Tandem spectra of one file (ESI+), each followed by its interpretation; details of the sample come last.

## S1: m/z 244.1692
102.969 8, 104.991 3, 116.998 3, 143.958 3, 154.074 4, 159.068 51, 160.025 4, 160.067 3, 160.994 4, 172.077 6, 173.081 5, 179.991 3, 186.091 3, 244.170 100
Likely formula C16H21NO ([M+H]+, ion C16H22NO+). Likely class: Quinolines and derivatives. RT 320 s.
Candidates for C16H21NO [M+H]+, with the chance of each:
- 2-(5-methylhexyl)-1H-quinolin-4-one, CC(C)CCCCc1cc(=O)c2ccccc2[nH]1, p=19%
- HHQ, CCCCCCCc1cc(=O)c2ccccc2[nH]1, p=18%
- not listed, p=63%
Assigned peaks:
- 159.068 C10H9NO+•
- 172.077 C11H10NO+ (loss of C5H12)
- 186.091 C12H12NO+ (loss of C4H10)
- 244.170 C16H22NO+ precursor

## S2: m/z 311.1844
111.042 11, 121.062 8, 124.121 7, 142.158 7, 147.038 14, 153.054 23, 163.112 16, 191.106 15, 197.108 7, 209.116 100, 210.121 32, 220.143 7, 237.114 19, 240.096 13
Ion formula probably C17H27O5+. A better scan would help confirm this. RT 328 s.

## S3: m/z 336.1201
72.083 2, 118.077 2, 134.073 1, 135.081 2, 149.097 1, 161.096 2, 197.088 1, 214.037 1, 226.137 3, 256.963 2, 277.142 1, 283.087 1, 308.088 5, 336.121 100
Ion formula probably C18H19NNaO4+. A better scan would help confirm this. RT 331 s.

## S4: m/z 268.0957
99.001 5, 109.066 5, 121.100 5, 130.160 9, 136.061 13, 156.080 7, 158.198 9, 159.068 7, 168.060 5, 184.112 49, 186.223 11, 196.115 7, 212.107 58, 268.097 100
Ion formula probably C16H14NO3+. RT 338 s.
Candidates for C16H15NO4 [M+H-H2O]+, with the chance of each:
- Coumarin 343, O=C(O)c1cc2cc3c4c(c2oc1=O)CCCN4CCC3, p=30%
- not listed, p=70%
Assigned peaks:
- 156.080 C11H10N+
- 159.068 C10H9NO+•
- 184.112 C13H14N+ (loss of C3O3)
- 212.107 C14H14NO+ (loss of C2O2)
- 268.097 C16H14NO3+ precursor

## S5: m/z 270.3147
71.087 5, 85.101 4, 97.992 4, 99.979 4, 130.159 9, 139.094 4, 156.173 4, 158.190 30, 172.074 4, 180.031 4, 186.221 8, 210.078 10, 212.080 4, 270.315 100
The ion is C18H40N+. RT 344 s.

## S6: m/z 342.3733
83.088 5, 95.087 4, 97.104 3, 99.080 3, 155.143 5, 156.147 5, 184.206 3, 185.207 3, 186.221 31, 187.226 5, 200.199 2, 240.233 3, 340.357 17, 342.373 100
Ion formula probably C22H48NO+. A better scan would help confirm this. RT 347 s.
Assigned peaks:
- 99.080 C6H11O+
- 155.143 C10H19O+
- 184.206 C12H26N+
- 186.221 C12H28N+
- 342.373 C22H48NO+ precursor

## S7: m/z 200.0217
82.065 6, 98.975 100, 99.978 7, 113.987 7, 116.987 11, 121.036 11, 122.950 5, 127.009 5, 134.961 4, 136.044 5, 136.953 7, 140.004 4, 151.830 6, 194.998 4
Likely inorganic or metal-containing ion. A better scan would help confirm this. RT 349 s.

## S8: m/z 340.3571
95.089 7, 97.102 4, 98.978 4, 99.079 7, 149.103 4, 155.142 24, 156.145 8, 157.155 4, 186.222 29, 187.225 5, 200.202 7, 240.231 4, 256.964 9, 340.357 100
The ion is C22H46NO+. RT 350 s.

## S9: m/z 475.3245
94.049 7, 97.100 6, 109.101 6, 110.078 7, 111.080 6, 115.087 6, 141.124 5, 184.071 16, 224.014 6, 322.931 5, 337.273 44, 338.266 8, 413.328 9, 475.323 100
Fragments with one fitting formula: 115.087 C5H11N2O+, 109.101 C8H13+. RT 373 s.

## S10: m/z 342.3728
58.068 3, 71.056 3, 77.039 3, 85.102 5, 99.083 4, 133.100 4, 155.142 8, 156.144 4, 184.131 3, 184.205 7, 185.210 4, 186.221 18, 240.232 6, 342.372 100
Ion formula probably C22H48NO+. RT 375 s.

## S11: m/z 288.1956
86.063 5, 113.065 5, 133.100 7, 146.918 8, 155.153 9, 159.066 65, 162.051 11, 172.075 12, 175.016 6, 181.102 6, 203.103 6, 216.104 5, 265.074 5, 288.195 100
The ion is C18H26NO2+. RT 375 s.

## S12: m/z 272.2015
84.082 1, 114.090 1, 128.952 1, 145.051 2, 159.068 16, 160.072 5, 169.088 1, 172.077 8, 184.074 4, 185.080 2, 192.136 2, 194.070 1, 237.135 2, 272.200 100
Ion formula probably C18H26NO+. A better scan would help confirm this. RT 377 s.

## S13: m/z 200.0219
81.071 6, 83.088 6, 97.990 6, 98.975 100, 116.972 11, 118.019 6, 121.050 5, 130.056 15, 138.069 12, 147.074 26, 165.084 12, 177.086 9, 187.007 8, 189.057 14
Ion formula probably C4H10NO6S+. RT 381 s.
Assigned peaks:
- 98.975 H3O4S+
- 121.050 C4H9O4+ (loss of HNO2S)

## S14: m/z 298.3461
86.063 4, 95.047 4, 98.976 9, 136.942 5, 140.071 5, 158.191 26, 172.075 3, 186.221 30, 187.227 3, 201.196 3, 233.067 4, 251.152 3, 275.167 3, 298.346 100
The ion is C20H44N+. RT 395 s.

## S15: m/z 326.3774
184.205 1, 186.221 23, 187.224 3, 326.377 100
[M]+ of C22H48N; probably Didecyl-dimethylammonium, CCCCCCCCCC[N+](C)(C)CCCCCCCCCC or a near isomer. RT 402 s.
Candidates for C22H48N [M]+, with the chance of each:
- Didecyl-dimethylammonium, CCCCCCCCCC[N+](C)(C)CCCCCCCCCC, p=81%
- not listed, p=19%
Assigned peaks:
- 184.205 C12H26N+
- 186.221 C12H28N+
- 326.377 C22H48N+ precursor

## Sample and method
MS platform: impact
Run type: medium control
Medium: SDSU artificial sputum medium
Time: 72 h
Setting: static 24-well plate, 37 C
Project: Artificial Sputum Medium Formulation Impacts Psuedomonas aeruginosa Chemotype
